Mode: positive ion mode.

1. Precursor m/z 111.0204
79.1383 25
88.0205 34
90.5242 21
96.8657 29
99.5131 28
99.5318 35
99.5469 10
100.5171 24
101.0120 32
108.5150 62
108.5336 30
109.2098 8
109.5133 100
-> Tentative composition C2H8O3P+. A better scan would help confirm this. Much of the strong signal is not assigned to this ion. RT 465 s.

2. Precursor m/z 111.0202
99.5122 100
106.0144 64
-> Tentative composition C2H8O3P+. A better scan would help confirm this. Much of the strong signal is not assigned to this ion. RT 467 s.

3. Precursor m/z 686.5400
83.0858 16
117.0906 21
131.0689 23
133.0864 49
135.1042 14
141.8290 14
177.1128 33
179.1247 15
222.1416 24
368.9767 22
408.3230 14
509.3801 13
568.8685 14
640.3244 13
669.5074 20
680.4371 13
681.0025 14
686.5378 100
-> Tentative composition C35H76NO11+. RT 468 s.

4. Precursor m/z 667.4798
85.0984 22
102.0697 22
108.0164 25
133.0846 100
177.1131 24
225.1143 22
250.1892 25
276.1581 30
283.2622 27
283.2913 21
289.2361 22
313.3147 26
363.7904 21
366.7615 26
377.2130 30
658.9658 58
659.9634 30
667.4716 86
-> Not annotated. RT 469 s.

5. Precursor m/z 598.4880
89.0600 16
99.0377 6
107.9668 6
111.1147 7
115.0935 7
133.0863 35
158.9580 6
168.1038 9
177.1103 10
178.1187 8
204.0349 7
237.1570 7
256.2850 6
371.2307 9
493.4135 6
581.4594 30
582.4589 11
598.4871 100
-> Tentative composition C31H68NO9+. RT 470 s.

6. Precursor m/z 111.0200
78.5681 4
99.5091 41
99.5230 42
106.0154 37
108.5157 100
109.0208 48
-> Tentative composition C2H8O3P+. A better scan would help confirm this. Much of the strong signal is not assigned to this ion. RT 471 s.

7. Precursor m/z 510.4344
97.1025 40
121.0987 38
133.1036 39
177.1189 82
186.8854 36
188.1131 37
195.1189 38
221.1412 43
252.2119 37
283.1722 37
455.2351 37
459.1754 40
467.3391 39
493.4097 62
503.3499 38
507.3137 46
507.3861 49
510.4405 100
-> Ion formula C27H60NO7+; adduct and structure open. A better scan would help confirm this. Much of the strong signal is not assigned to this ion. RT 471 s.

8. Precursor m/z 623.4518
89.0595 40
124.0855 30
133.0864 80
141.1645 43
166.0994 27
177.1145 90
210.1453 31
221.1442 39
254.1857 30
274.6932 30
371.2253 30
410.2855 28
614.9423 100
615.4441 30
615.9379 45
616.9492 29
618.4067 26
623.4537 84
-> By mass alone: 141.1645 C10H21+, 89.0595 C4H9O2+. Possible markers: 89.0595 (polyethylene glycol unit). RT 472 s.

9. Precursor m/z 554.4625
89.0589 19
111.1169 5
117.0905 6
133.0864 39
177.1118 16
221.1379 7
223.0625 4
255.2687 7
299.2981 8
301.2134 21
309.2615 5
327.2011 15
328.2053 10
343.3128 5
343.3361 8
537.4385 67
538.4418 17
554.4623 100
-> Tentatively CCCCCCCCCCCCCCCOCCOCCOCCOCCOCCOCCOCCO or a related isomer (C29H60O8, [M+NH4]+). Class: Organooxygen compounds. RT 473 s.
Peaks: 554.4623 = precursor; 537.4385 = C29H61O8+ (loss of NH3); 327.2011 = C14H31O8+; 301.2134 = C20H29O2+; 255.2687 = C17H35O+; 117.0905 = C6H13O2+; 111.1169 = C8H15+
Ranked candidates for C29H60O8 [M+NH4]+: CCCCCCCCCCCCCCCOCCOCCOCCOCCOCCOCCOCCO (60%); not listed (40%)

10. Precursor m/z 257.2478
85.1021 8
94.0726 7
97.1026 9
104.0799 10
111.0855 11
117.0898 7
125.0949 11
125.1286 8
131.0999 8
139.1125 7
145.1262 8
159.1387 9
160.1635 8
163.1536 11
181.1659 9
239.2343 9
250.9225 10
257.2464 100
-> Tentative composition C16H33O2+. RT 473 s.

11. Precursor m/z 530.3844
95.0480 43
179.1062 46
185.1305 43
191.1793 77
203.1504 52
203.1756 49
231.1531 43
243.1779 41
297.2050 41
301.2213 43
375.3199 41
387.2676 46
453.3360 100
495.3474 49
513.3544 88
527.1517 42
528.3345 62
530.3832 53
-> Tentative composition C32H52NO5+. RT 474 s.

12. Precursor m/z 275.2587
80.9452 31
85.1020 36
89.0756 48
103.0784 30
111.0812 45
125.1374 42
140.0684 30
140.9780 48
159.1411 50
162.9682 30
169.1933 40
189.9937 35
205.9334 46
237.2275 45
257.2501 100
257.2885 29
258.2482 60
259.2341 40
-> By mass alone: 85.1020 C6H13+. RT 475 s.

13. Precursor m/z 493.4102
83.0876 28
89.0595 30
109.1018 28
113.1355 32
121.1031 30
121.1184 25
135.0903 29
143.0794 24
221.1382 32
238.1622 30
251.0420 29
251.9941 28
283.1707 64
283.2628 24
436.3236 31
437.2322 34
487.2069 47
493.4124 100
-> Ion formula C27H57O7+; adduct and structure open. A better scan would help confirm this. Much of the strong signal is not assigned to this ion. RT 476 s.

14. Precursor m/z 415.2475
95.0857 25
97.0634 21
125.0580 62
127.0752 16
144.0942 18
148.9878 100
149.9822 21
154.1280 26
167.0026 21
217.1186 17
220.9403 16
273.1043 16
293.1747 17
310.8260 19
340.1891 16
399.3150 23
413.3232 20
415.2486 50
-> Tentative composition C23H36NaO5+. Another ion of the same compound would help confirm this. Much of the strong signal is not assigned to this ion. RT 478 s.

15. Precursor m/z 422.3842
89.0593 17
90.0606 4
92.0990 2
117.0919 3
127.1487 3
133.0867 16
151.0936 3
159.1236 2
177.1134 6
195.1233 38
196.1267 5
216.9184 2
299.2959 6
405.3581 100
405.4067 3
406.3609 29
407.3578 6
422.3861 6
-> Tentatively 2-[2-[2-(2-pentadecoxyethoxy)ethoxy]ethoxy]ethanol, CCCCCCCCCCCCCCCOCCOCCOCCOCCO or a related isomer (C23H48O5, [M+NH4]+). Class: Organooxygen compounds. RT 478 s.
Peaks: 422.3861 = precursor; 405.3581 = C23H49O5+ (loss of NH3); 195.1233 = C8H19O5+
Ranked candidates for C23H48O5 [M+NH4]+: 2-[2-[2-(2-pentadecoxyethoxy)ethoxy]ethoxy]ethanol, CCCCCCCCCCCCCCCOCCOCCOCCOCCO (63%); not listed (37%)

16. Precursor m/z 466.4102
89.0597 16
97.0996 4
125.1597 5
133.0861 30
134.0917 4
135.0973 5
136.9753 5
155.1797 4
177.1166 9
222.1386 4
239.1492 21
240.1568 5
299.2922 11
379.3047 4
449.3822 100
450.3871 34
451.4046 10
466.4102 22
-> Tentatively CCCCCCCCCCCCCCCOCCOCCOCCOCCOCCO or a related isomer (C25H52O6, [M+NH4]+). Class: Organooxygen compounds. RT 479 s.
Peaks: 466.4102 = precursor; 449.3822 = C25H53O6+ (loss of NH3); 379.3047 = C20H43O6+ (loss of C5H13N); 239.1492 = C10H23O6+; 155.1797 = C11H23+
Ranked candidates for C25H52O6 [M+NH4]+: CCCCCCCCCCCCCCCOCCOCCOCCOCCOCCO (54%); not listed (46%)

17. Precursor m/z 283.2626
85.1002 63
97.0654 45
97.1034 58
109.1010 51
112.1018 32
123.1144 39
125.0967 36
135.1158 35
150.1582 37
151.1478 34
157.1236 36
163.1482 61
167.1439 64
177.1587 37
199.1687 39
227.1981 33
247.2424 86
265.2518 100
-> Mass differences fit H2O to 265.2518, 2 H2O to 247.2424, C4H8 to 227.1981. Candidate ion formulas, none certain: C18H35O2+ (58% of fragment height). If right, neutral C18H34O2, [M+H]+. If C18H35O2+: fragments: 265.2518 C18H33O+, 247.2424 C18H31+, 199.1687 C12H23O2+, 167.1439 C11H19O+, 157.1236 C9H17O2+, 151.1478 C11H19+, 135.1158 C10H15+, 125.0967 C8H13O+, 109.1010 C8H13+, 97.0654 C6H9O+, 85.1002 C6H13+. RT 479 s.

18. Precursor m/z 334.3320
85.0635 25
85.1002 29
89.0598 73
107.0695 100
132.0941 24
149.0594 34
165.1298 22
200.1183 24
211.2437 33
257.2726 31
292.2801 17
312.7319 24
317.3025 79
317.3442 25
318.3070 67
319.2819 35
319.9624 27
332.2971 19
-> Tentative composition C19H44NO3+. A better scan would help confirm this. RT 480 s.

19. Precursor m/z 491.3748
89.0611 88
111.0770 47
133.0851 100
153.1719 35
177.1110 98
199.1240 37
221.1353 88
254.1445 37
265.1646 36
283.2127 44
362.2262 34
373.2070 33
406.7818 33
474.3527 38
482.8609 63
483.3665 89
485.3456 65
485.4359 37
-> Tentative composition C30H51O5+. A better scan would help confirm this. Much of the strong signal is not assigned to this ion. RT 480 s.

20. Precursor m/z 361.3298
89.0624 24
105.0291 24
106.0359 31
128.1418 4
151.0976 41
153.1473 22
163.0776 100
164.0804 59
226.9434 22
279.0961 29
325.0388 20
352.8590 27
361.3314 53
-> Tentative composition C21H45O4+. A better scan would help confirm this. Much of the strong signal is not assigned to this ion. RT 482 s.

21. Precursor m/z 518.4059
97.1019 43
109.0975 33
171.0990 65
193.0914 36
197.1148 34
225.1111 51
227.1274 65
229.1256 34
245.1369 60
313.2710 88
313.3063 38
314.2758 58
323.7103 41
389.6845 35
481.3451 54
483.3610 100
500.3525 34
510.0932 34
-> Ion formula C28H56NO7+; adduct and structure open. A better scan would help confirm this. Much of the strong signal is not assigned to this ion. RT 483 s.

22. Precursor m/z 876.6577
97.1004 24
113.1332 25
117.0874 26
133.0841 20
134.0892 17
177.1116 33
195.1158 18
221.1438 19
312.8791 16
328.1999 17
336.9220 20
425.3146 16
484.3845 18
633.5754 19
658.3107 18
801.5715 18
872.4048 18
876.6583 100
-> Tentative composition C44H94NO15+. The call may need more than this one scan. RT 484 s.

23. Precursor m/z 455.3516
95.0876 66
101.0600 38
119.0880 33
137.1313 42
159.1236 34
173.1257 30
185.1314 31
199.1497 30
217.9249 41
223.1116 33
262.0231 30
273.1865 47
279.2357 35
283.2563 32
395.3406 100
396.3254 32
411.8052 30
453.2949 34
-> Tentative composition C30H47O3+. Much of the strong signal is not assigned to this ion. RT 490 s.

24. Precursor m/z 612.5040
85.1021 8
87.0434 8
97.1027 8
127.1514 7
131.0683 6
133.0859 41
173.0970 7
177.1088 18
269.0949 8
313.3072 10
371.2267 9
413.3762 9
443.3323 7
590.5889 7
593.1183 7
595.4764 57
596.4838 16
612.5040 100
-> Likely CCCCCCCCCCCCCCCCOCCOCCOCCOCCOCCOCCOCCOCCO or a close isomer (C32H66O9, [M+NH4]+). RT 491 s.
Peaks: 612.5040 = precursor; 595.4764 = C32H67O9+ (loss of NH3); 371.2267 = C16H35O9+; 313.3072 = C20H41O2+; 173.0970 = C12H13O+; 87.0434 = C4H7O2+; 85.1021 = C6H13+
Ranked candidates for C32H66O9 [M+NH4]+: CCCCCCCCCCCCCCCCOCCOCCOCCOCCOCCOCCOCCOCCO (71%); not listed (29%)

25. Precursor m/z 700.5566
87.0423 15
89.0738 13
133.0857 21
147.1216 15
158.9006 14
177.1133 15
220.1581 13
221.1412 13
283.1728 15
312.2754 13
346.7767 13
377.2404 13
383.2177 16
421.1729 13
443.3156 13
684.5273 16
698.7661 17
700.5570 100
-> Tentative composition C36H78NO11+. RT 491 s.

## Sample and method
Species: Homo sapiens
Acquired on: maXis
Sample metadata: treatment: personal products resumed; time: week 9; method: C18 positive ESI, maXis Q-TOF; clinical group: healthy; material: skin swab, Face
Dataset: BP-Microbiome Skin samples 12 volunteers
